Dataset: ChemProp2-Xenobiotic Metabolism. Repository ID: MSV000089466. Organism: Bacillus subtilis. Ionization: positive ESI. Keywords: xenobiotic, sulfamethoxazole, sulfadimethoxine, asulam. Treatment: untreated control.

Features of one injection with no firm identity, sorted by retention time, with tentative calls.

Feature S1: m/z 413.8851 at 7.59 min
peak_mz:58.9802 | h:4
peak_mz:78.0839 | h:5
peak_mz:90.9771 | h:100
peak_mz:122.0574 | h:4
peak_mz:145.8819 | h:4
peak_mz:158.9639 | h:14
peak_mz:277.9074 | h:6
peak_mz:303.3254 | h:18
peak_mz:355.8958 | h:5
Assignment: Likely inorganic or metal-containing ion. (p = 0.80)

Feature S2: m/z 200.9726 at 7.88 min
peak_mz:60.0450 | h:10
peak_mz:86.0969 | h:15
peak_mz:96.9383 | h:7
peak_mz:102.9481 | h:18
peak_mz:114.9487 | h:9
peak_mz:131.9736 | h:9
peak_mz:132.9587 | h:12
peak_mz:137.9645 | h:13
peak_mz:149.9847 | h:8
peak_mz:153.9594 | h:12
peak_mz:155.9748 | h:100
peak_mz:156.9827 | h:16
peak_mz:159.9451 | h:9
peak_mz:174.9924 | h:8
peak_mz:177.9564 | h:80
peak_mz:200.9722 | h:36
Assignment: Likely inorganic or metal-containing ion. (p = 0.80)

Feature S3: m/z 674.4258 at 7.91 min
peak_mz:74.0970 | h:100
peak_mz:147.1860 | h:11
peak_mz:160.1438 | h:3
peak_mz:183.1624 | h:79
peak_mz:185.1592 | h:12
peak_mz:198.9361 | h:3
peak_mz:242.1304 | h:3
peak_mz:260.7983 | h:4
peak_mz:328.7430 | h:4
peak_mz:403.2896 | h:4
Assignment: Fragments with one fitting formula: 74.0970 C4H12N+. Tentative formulas, best first: C38H60NO9+, score 0.22. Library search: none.

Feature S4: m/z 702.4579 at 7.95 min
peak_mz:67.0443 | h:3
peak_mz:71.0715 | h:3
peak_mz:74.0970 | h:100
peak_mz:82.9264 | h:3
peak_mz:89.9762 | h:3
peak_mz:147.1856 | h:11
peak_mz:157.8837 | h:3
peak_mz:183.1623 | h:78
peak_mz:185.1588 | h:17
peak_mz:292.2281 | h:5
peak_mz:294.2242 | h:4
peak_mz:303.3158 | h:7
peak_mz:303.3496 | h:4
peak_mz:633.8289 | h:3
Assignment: Tentative formulas, best first: C40H64NO9+, score 0.52. Top candidate: [M+H]+ of C40H63NO9. Under C40H64NO9+: main product ions: 292.2281 C18H30NO2+, 74.0970 C4H12N+. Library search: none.

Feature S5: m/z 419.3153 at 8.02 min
peak_mz:51.9624 | h:5
peak_mz:57.0706 | h:52 | ann:C4H9+
peak_mz:71.0862 | h:100 | ann:C5H11+
peak_mz:73.9320 | h:6
peak_mz:85.1015 | h:45 | ann:C6H13+
peak_mz:138.0226 | h:5
peak_mz:149.0234 | h:80 | ann:C8H5O3+
peak_mz:159.9461 | h:6
peak_mz:174.9126 | h:6
peak_mz:203.1967 | h:6
peak_mz:219.0249 | h:22
peak_mz:303.3213 | h:8
peak_mz:351.0438 | h:6
Assignment: Likely formula C26H42O4 ([M+H]+, ion C26H43O4+). Class: Benzene and substituted derivatives. (p = 0.95).
Ranked candidates for C26H42O4 [M+H]+: Diisononyl phthalate, CC(C)CCCCCCOC(=O)c1ccccc1C(=O)OCCCCCCC(C)C 30% | Bis(3,5,5-trimethylhexyl) phthalate, CC(CCOC(=O)c1ccccc1C(=O)OCCC(C)CC(C)(C)C)CC(C)(C)C 5% | bis(2,4-dimethylheptyl) benzene-1,2-dicarboxylate, CCCC(C)CC(C)COC(=O)c1ccccc1C(=O)OCC(C)CC(C)CCC 3% | something else 62%

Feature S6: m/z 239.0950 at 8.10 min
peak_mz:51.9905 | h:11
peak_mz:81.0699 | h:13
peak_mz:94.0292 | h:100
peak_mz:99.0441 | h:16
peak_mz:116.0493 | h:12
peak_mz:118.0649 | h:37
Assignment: Fragments with one fitting formula: 118.0649 C8H8N+, 116.0493 C8H6N+, 94.0292 C5H4NO+, 81.0699 C6H9+. Tentative formulas, best first: C12H16ClN2O+, score 0.08. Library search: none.

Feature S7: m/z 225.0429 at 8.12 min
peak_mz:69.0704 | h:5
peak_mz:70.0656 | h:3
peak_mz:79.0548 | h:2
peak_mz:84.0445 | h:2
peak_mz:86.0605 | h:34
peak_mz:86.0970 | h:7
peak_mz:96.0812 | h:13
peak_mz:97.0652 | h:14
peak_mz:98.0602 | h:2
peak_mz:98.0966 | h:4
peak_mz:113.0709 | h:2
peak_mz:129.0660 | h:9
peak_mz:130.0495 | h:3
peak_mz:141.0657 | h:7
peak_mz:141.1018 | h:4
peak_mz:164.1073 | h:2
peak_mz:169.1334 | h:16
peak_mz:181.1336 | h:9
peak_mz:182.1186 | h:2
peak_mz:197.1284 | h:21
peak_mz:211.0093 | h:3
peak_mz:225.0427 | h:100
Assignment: Fragments with one fitting formula: 113.0709 C5H9N2O+, 98.0602 C5H8NO+, 97.0652 C6H9O+, 86.0605 C4H8NO+, 84.0445 C4H6NO+, 79.0548 C6H7+, 70.0656 C4H8N+, 69.0704 C5H9+. Formula: undetermined. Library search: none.

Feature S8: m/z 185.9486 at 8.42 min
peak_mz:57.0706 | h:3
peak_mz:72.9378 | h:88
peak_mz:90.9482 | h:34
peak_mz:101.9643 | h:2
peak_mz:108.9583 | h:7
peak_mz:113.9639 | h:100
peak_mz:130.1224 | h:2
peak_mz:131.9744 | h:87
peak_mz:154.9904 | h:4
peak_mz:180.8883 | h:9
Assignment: Likely inorganic or metal-containing ion. (p = 0.80)

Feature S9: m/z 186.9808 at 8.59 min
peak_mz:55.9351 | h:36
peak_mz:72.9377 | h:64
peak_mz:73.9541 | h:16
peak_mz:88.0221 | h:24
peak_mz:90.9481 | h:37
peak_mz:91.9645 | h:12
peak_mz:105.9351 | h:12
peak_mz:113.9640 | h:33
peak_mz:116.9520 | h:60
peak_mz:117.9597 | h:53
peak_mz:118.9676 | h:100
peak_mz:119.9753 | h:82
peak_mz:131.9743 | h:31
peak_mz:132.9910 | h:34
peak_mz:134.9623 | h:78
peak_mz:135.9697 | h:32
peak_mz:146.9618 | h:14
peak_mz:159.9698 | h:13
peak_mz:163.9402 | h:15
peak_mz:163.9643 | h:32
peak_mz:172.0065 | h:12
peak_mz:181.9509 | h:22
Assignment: Likely inorganic or metal-containing ion. (p = 0.80)

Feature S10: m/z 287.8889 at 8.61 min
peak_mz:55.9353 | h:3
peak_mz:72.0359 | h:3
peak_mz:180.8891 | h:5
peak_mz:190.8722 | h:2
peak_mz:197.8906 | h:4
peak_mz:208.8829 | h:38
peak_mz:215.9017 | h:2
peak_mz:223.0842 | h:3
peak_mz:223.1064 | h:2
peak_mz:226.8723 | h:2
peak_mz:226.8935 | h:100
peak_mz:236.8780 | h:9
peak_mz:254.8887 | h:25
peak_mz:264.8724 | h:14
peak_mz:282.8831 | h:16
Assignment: Likely inorganic or metal-containing ion. (p = 0.80)

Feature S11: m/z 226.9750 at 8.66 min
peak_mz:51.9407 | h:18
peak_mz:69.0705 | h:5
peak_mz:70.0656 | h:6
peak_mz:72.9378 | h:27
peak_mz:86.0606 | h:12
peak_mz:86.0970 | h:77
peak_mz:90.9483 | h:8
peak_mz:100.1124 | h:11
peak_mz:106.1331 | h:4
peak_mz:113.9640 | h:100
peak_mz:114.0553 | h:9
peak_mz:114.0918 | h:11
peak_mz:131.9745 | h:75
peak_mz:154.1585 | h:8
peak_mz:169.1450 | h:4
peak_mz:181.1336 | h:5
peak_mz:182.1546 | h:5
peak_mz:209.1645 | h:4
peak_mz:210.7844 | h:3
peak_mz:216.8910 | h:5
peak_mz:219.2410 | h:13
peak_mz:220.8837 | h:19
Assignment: Likely inorganic or metal-containing ion. This scan alone may not settle the call. (p = 0.77)

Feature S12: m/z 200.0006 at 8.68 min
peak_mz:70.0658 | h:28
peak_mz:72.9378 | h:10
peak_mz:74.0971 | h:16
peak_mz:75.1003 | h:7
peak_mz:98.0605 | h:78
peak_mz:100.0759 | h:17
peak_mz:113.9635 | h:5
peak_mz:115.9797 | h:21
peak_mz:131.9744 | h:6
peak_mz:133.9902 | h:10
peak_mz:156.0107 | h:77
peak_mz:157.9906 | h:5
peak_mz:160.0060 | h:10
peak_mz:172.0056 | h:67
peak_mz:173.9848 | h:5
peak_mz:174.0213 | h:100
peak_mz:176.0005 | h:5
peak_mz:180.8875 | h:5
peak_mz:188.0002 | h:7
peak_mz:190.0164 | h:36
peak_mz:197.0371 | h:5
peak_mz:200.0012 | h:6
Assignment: Reads as iron adduct ion (FeC6H10NO3+). (p = 0.94)

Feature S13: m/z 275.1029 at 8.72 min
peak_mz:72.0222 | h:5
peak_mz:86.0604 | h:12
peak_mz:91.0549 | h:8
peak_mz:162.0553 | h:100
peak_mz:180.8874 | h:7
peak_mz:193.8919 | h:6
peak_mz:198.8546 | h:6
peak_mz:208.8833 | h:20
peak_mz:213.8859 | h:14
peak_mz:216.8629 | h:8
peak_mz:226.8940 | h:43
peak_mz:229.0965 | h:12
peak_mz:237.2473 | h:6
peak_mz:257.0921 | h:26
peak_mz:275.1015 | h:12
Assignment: Mass differences fit H2O to 257.0921. Fragments with one fitting formula: 86.0604 C4H8NO+. Formula: undetermined. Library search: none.
